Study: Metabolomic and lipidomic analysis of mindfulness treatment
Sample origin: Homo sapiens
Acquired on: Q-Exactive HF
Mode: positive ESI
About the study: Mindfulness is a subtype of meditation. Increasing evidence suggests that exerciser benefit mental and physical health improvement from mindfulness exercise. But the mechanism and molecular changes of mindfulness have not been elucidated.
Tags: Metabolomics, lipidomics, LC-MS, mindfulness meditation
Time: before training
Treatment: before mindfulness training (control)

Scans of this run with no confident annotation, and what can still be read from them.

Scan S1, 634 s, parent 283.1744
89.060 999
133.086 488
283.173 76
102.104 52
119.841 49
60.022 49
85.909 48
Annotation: [M+H]+ of C12H26O7; best candidate, uncertain: Hexaethylene glycol, OCCOCCOCCOCCOCCOCCO. Class: Organooxygen compounds.
Possible structures for C12H26O7 [M+H]+ (probability): Hexaethylene glycol, OCCOCCOCCOCCOCCOCCO (62%); something else (38%)
Peak assignments: 89.060 C4H9O2+ (loss of C8H18O5); 133.086 C6H13O3+ (loss of C6H14O4); 283.173 C12H27O7+ precursor

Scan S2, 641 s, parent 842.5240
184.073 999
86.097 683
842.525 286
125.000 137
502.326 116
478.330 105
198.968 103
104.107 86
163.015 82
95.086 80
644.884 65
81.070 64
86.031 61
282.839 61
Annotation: Small ions: 104.107 C5H14NO+, 95.086 C7H11+, 86.097 C5H12N+, 81.070 C6H9+.

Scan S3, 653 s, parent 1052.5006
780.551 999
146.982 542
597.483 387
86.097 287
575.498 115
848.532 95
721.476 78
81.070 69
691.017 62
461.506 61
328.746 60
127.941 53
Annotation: Small ions: 86.097 C5H12N+, 81.070 C6H9+. Possible markers: 86.097 (leucine or isoleucine immonium).

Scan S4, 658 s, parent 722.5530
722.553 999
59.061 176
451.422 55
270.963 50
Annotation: Ion formula C40H77NNaO8+; adduct and structure open. This ion alone may not settle the call.

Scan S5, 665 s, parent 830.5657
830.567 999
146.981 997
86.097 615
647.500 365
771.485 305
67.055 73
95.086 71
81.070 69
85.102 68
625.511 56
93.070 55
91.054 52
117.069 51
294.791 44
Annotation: C46H82NNaO8P+; most likely C46H82NO8P as [M+Na]+. No structure assigned. Class: Glycerophospholipids.
Peak assignments: 67.055 C5H7+; 81.070 C6H9+; 85.102 C6H13+; 86.097 C5H12N+; 91.054 C7H7+; 93.070 C7H9+; 95.086 C7H11+; 117.069 C9H9+; 146.981 C2H5NaO4P+; 830.567 C46H82NNaO8P+ precursor

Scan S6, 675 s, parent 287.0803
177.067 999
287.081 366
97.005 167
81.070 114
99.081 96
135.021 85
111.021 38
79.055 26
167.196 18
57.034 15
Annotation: [M+H]+ of C9H20O6P2; a weak lead is CCC1(COP(C)(=O)OC)COP(C)(=O)OC1 or something close to it. Class: Organooxygen compounds.
Possible structures for C9H20O6P2 [M+H]+ (probability): CCC1(COP(C)(=O)OC)COP(C)(=O)OC1 (46%); something else (54%)
Peak assignments: 81.070 C6H9+; 97.005 CH6O3P+ (loss of C8H15O3P); 99.081 C6H11O+ (loss of C3H10O5P2); 135.021 C4H8O3P+ (loss of C5H13O3P); 177.067 C7H14O3P+ (loss of C2H7O3P); 287.081 C9H21O6P2+ precursor

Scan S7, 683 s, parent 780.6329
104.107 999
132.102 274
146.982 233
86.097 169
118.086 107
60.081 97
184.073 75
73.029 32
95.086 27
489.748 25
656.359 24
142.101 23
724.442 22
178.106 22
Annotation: C46H86NO8+; most likely C46H86NO8 as [M]+. No structure assigned. Class: Glycerolipids.
Peak assignments: 60.081 C3H10N+; 86.097 C5H12N+; 104.107 C5H14NO+; 118.086 C5H12NO2+; 132.102 C6H14NO2+

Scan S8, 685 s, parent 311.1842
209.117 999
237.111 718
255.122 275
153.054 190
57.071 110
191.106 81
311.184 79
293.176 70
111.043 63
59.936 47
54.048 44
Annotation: Best ion formula, uncertain: C17H27O5+. This spectrum alone may not be enough to confirm it.
Peak assignments: 57.071 C4H9+; 111.043 C6H7O2+; 153.054 C8H9O3+ (loss of C9H18O2); 209.117 C12H17O3+ (loss of C5H10O2); 293.176 C17H25O4+ (loss of H2O); 311.184 C17H27O5+ precursor

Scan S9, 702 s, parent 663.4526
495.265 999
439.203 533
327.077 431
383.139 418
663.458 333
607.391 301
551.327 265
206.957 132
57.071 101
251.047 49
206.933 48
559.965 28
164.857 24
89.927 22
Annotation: Precursor loses C4H8 to 607.391. Small ions: 57.071 C4H9+.

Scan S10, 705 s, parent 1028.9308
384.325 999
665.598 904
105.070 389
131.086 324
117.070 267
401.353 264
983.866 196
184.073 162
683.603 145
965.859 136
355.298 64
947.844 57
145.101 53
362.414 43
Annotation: Small ions: 145.101 C11H13+, 131.086 C10H11+, 117.070 C9H9+, 105.070 C8H9+.

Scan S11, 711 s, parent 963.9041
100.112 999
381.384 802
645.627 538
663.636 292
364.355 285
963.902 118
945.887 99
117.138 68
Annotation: Small ions: 117.138 C6H17N2+, 100.112 C6H14N+.

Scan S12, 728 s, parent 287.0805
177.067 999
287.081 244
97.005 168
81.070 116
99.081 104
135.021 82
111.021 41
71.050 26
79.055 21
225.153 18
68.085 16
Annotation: [M+H]+ of C9H20O6P2; a weak lead is CCC1(COP(C)(=O)OC)COP(C)(=O)OC1 or something close to it. Class: Organooxygen compounds.
Possible structures for C9H20O6P2 [M+H]+ (probability): CCC1(COP(C)(=O)OC)COP(C)(=O)OC1 (46%); something else (54%)
Peak assignments: 81.070 C6H9+; 97.005 CH6O3P+ (loss of C8H15O3P); 99.081 C6H11O+ (loss of C3H10O5P2); 111.021 C2H8O3P+ (loss of C7H13O3P); 135.021 C4H8O3P+ (loss of C5H13O3P); 177.067 C7H14O3P+ (loss of C2H7O3P); 287.081 C9H21O6P2+ precursor

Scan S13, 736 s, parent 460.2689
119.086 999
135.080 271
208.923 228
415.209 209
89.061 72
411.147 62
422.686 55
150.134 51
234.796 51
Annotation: Small ions: 119.086 C9H11+, 89.061 C4H9O2+. Ranked ion formulas (unconfirmed): C26H38NO6+, score 0.41.

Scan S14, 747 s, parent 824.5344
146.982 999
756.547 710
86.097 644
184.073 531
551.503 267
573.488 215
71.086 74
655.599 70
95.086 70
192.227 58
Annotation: Small ions: 95.086 C7H11+, 86.097 C5H12N+, 71.086 C5H11+.

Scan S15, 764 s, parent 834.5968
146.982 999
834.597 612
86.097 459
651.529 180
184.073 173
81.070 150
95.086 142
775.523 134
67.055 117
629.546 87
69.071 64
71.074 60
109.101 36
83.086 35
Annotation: C46H86NNaO8P+; most likely C46H86NO8P as [M+Na]+. No structure assigned. Class: Glycerophospholipids.
Peak assignments: 67.055 C5H7+; 69.071 C5H9+; 81.070 C6H9+; 86.097 C5H12N+; 95.086 C7H11+; 146.982 C2H5NaO4P+; 775.523 C43H77NaO8P+ (loss of C3H9N); 834.597 C46H86NNaO8P+ precursor
